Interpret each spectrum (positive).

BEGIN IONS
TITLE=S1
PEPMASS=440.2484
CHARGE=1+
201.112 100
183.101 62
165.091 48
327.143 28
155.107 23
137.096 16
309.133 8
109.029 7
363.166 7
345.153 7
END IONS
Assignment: Ion formula probably C19H38NO10+. This ion alone may not settle the call. RT = 259 s.
Annotated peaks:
- 363.166 C16H27O9+ loss of C3H11NO
- 327.143 C16H23O7+
- 309.133 C16H21O6+
- 201.112 C10H17O4+
- 183.101 C10H15O3+
- 165.091 C10H13O2+
- 155.107 C9H15O2+
- 137.096 C9H13O+
- 109.029 C6H5O2+

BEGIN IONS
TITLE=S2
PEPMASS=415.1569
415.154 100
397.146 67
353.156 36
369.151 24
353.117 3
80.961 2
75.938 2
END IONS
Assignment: Ranked ion formulas (unconfirmed): C17H28NaO10+ (75% of fragment height). Top candidate: [M+Na]+ of C17H28O10. Assuming C17H28NaO10+: peaks explained: 397.146 C17H26NaO9+, 369.151 C16H26NaO8+, 353.156 C16H26NaO7+. Neutral losses: H2O to 397.146, CH2O2 to 369.151. RT = 259 s

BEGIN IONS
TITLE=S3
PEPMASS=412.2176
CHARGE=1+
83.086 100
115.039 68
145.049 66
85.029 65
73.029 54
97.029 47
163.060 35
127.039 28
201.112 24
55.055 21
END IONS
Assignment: Likely 3-Hexenylvicianoside, CCC=CCCOC1OC(COC2OCC(O)C(O)C2O)C(O)C(O)C1O or a close isomer (C17H30O10, [M+NH4]+). Class: Fatty Acyls. RT = 261 s.
Annotated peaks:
- 201.112 C10H17O4+
- 163.060 C6H11O5+
- 145.049 C6H9O4+
- 127.039 C6H7O3+
- 115.039 C5H7O3+
- 97.029 C5H5O2+
- 85.029 C4H5O2+
- 83.086 C6H11+
- 73.029 C3H5O2+
- 55.055 C4H7+
Candidates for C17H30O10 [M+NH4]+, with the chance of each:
- 3-Hexenylvicianoside, CCC=CCCOC1OC(COC2OCC(O)C(O)C2O)C(O)C(O)C1O 38%
- CCC=CCCOC1OC(COC2OC(CO)C(O)C2O)C(O)C(O)C1O 9%
- CCC=CCCOC1OC(COC2OCC(O)(CO)C2O)C(O)C(O)C1O 4%
- something else 49%

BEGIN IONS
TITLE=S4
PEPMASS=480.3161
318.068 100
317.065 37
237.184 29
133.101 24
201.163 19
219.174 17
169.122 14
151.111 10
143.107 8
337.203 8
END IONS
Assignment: The ion is C23H46NO9+. This scan alone may not settle the call. Some main peaks are unassigned, so the spectrum may be mixed. RT = 263 s

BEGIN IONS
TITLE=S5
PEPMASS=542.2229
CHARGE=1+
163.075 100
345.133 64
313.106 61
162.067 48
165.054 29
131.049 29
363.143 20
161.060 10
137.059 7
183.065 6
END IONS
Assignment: Tentatively COc1cc(C2Oc3cc(CCCO)cc(OC4OC(CO)C(O)C(O)C4O)c3OC2CO)ccc1O or a related isomer (C25H32O12, [M+NH4]+). Class: Lignan glycosides. RT = 265 s.
Annotated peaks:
- 363.143 C19H23O7+
- 345.133 C19H21O6+
- 183.065 C9H11O4+
- 165.054 C9H9O3+
- 163.075 C10H11O2+
- 162.067 C10H10O2+•
- 161.060 C10H9O2+
- 137.059 C8H9O2+
- 131.049 C9H7O+
Candidates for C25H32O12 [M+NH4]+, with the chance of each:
- COc1cc(C2Oc3cc(CCCO)cc(OC4OC(CO)C(O)C(O)C4O)c3OC2CO)ccc1O 24%
- COc1cc(C2Oc3cc(CCCO)cc(O)c3OC2CO)ccc1OC1OC(CO)C(O)C(O)C1O 4%
- something else 72%

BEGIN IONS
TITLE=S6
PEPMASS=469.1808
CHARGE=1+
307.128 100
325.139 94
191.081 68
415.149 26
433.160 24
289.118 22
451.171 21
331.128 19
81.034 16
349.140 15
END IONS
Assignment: Ion formula probably C21H29N2O10+. RT = 266 s.
Annotated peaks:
- 451.171 C21H27N2O9+ loss of H2O
- 433.160 C21H25N2O8+ loss of 2 H2O
- 415.149 C21H23N2O7+ loss of 3 H2O
- 349.140 C17H21N2O6+
- 331.128 C17H19N2O5+
- 325.139 C15H21N2O6+
- 307.128 C15H19N2O5+
- 289.118 C15H17N2O4+
- 191.081 C10H11N2O2+
- 81.034 C5H5O+

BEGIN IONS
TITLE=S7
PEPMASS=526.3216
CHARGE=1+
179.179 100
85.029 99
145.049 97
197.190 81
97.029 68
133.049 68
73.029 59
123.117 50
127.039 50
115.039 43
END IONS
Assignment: Tentatively CC(O)CCC1C(C)CC(OC2OC(COC3OCC(O)(CO)C3O)C(O)C(O)C2O)CC1(C)C or a related isomer (C24H44O11, [M+NH4]+). RT = 266 s.
Annotated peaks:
- 197.190 C13H25O+
- 179.179 C13H23+
- 145.049 C6H9O4+
- 133.049 C5H9O4+
- 127.039 C6H7O3+
- 123.117 C9H15+
- 115.039 C5H7O3+
- 97.029 C5H5O2+
- 85.029 C4H5O2+
- 73.029 C3H5O2+

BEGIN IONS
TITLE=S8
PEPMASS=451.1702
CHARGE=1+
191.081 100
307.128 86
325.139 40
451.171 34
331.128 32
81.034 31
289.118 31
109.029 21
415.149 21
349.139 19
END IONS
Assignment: Ranked ion formulas (unconfirmed): C21H27N2O9+ (86% of fragment height). Top candidate: [M+H]+ of C21H26N2O9. Assuming C21H27N2O9+: fragments: 415.149 C21H23N2O7+, 349.139 C17H21N2O6+, 331.128 C17H19N2O5+, 325.139 C15H21N2O6+, 307.128 C15H19N2O5+, 289.118 C15H17N2O4+, 191.081 C10H11N2O2+, 109.029 C6H5O2+, 81.034 C5H5O+. Neutral losses: 2 H2O to 415.149, C6H10O5 to 289.118. RT = 266 s

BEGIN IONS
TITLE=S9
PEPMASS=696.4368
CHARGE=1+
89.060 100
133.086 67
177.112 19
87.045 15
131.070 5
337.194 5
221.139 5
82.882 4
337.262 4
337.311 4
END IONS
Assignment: Likely HO-PEG15-OH, OCCOCCOCCOCCOCCOCCOCCOCCOCCOCCOCCOCCOCCOCCOCCO (C30H62O16, [M+NH4]+). Class: Organooxygen compounds. RT = 267 s.
Annotated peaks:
- 221.139 C10H21O5+ (*CCOCCOCCOCCOCCO)
- 177.112 C8H17O4+ (*CCOCCOCCOCCO)
- 133.086 C6H13O3+ (*CCOCCOCCO)
- 131.070 C6H11O3+
- 89.060 C4H9O2+ (*CCOCCO)
- 87.045 C4H7O2+
Candidates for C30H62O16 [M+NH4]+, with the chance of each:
- HO-PEG15-OH, OCCOCCOCCOCCOCCOCCOCCOCCOCCOCCOCCOCCOCCOCCOCCO 88%
- something else 12%

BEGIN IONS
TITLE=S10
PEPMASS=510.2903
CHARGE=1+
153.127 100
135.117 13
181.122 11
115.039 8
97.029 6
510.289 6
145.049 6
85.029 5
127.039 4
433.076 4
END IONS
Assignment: Ion formula probably C23H44NO11+. RT = 272 s.
Annotated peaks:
- 510.289 C23H44NO11+ (precursor)
- 181.122 C11H17O2+
- 153.127 C10H17O+
- 145.049 C6H9O4+
- 135.117 C10H15+
- 127.039 C6H7O3+
- 115.039 C5H7O3+
- 97.029 C5H5O2+
- 85.029 C4H5O2+

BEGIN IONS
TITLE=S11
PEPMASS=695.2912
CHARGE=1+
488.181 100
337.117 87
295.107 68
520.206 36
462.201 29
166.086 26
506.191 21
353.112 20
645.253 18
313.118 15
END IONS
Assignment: C35H43N4O11+; most likely C35H42N4O11 as [M+H]+. No structure assigned. Class: Tetrapyrroles and derivatives. RT = 276 s.
Annotated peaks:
- 520.206 C25H32N2O10+•
- 506.191 C27H28N3O7+
- 488.181 C27H26N3O6+
- 462.201 C23H30N2O8+•
- 353.112 C19H17N2O5+
- 337.117 C19H17N2O4+
- 313.118 C17H17N2O4+
- 295.107 C17H15N2O3+
- 166.086 C9H12NO2+

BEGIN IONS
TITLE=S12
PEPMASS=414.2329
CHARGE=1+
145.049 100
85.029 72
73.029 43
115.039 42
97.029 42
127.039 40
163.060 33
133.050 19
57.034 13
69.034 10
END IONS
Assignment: Tentatively hexyl 6-O-pentopyranosylhexopyranoside, CCCCCCOC1OC(COC2OCC(O)C(O)C2O)C(O)C(O)C1O or a related isomer (C17H32O10, [M+NH4]+). Class: Fatty Acyls. RT = 277 s.
Annotated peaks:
- 163.060 C6H11O5+
- 145.049 C6H9O4+
- 133.050 C5H9O4+
- 127.039 C6H7O3+
- 115.039 C5H7O3+
- 97.029 C5H5O2+
- 85.029 C4H5O2+
- 73.029 C3H5O2+
- 69.034 C4H5O+
- 57.034 C3H5O+
Candidates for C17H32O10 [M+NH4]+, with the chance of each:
- hexyl 6-O-pentopyranosylhexopyranoside, CCCCCCOC1OC(COC2OCC(O)C(O)C2O)C(O)C(O)C1O 42%
- 1-Hexanol arabinosylglucoside, CCCCCCOC1OC(COC2OC(CO)C(O)C2O)C(O)C(O)C1O 9%
- something else 49%

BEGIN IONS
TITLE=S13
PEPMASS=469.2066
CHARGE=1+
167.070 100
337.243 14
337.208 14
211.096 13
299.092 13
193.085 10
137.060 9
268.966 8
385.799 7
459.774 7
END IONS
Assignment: Ion formula probably C23H33O10+. This scan alone may not settle the call. RT = 278 s.
Annotated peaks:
- 211.096 C11H15O4+
- 167.070 C9H11O3+
- 137.060 C8H9O2+

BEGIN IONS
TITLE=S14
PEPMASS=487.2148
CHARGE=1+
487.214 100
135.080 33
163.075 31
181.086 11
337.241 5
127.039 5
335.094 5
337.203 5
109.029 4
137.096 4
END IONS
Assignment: The ion is C21H36NaO11+. Class: Fatty Acyls. This scan alone may not settle the call. RT = 279 s.
Annotated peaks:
- 487.214 C21H36NaO11+ (precursor)
- 181.086 C10H13O3+
- 163.075 C10H11O2+
- 137.096 C9H13O+
- 135.080 C9H11O+
- 127.039 C6H7O3+
- 109.029 C6H5O2+
Candidates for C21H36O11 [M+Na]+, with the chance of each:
- C=CC(C)(CCC=C(C)CO)OC1OC(COC2OCC(O)C(O)C2O)C(O)C(O)C1O 27%
- C=CC(C)(CCC=C(C)CO)OC1OC(COC2OCC(O)(CO)C2O)C(O)C(O)C1O 6%
- something else 67%

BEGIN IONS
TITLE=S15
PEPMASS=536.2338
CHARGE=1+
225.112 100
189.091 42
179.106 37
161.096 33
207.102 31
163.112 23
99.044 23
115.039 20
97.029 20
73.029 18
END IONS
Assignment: C23H38NO13+; most likely C23H34O13 as [M+NH4]+. No structure assigned. This scan alone may not settle the call. RT = 282 s.
Annotated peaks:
- 225.112 C12H17O4+
- 207.102 C12H15O3+
- 189.091 C12H13O2+
- 179.106 C11H15O2+
- 163.112 C11H15O+
- 161.096 C11H13O+
- 115.039 C5H7O3+
- 99.044 C5H7O2+
- 97.029 C5H5O2+
- 73.029 C3H5O2+
Candidates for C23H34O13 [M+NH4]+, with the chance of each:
- C=CCc1cc(OC)c(OC2OC(COC3OC(CO)C(O)C(O)C3O)C(O)C(O)C2O)c(OC)c1 17%
- something else 83%

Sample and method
Sample origin: Cunonia capensis
Instrument: Orbitrap Fusion
Setting: botanical garden, adult live plants
Material: stem
Title: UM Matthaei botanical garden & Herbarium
